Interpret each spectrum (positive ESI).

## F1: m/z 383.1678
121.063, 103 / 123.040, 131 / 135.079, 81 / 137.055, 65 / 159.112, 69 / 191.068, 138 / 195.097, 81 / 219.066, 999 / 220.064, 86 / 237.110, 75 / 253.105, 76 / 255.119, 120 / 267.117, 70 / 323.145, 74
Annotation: Tentative composition C19H27O8+. This scan alone may not settle the call. RT 5.7 min.

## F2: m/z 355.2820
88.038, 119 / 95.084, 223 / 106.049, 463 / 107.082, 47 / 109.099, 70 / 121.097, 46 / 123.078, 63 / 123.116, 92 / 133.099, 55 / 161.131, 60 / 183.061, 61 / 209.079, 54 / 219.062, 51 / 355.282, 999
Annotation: Ion formula C21H39O4+; adduct and structure open. This scan alone may not settle the call. RT 5.7 min.

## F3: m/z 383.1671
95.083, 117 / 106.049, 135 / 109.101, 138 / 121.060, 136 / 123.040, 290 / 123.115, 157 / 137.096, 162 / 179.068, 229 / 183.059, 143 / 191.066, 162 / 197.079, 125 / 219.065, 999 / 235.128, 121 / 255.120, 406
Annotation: Small ions: 109.101 C8H13+, 106.049 C3H8NO3+. RT 6.1 min.

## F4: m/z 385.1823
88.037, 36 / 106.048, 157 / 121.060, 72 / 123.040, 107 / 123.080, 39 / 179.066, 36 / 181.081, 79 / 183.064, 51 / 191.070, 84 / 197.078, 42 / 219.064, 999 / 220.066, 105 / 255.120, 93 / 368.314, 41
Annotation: Tentative composition C19H29O8+. This scan alone may not settle the call. Some main peaks are unassigned, so the spectrum may be mixed. RT 6.1 min.

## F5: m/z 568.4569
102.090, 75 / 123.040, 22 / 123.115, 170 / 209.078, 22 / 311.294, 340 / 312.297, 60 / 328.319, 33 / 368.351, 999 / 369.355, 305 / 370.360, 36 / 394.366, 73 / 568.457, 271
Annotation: Ion C33H62NO6+, likely [M+H]+ of C33H61NO6; structure open. Estimated probability 0.88. RT 5.6 min.
Possible structures for C33H61NO6 [M+H]+ (probability): CCCCCCCCCCCCCCCCCC(=O)OCCN1C(C)(C)CC(OC(=O)CCC(=O)O)CC1(C)C (in silico) 22%; not listed 78%
Fragment ions: 102.090 C5H12NO+; 123.115 C9H15+; 311.294 C20H39O2+; 368.351 C23H46NO2+; 394.366 C25H48NO2+; 568.457 C33H62NO6+ (precursor)

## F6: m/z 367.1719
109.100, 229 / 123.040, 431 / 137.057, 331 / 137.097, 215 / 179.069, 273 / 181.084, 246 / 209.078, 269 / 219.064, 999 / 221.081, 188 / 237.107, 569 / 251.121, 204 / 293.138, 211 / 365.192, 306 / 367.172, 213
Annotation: Tentative composition C19H23N6S+. This scan alone may not settle the call. RT 6.1 min.

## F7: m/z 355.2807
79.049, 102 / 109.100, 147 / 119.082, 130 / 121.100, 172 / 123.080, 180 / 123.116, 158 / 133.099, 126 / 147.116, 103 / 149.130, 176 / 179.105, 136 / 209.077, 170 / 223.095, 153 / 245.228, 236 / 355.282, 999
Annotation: Ion formula C21H39O4+; adduct and structure open. This scan alone may not settle the call. RT 5.7 min.

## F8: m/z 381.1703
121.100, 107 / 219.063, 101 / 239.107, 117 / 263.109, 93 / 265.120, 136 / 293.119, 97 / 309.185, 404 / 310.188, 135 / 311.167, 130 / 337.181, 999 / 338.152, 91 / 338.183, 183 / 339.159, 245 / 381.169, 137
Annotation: Ion formula C23H25O5+; adduct and structure open. This scan alone may not settle the call. RT 5.4 min.

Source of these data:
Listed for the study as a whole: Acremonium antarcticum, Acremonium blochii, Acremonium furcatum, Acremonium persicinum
MS platform: impact HD
Preparation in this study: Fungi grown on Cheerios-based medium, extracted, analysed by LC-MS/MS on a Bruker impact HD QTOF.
Method: LC-MS/MS, Bruker impact HD
Medium: Cheerios-based medium
Data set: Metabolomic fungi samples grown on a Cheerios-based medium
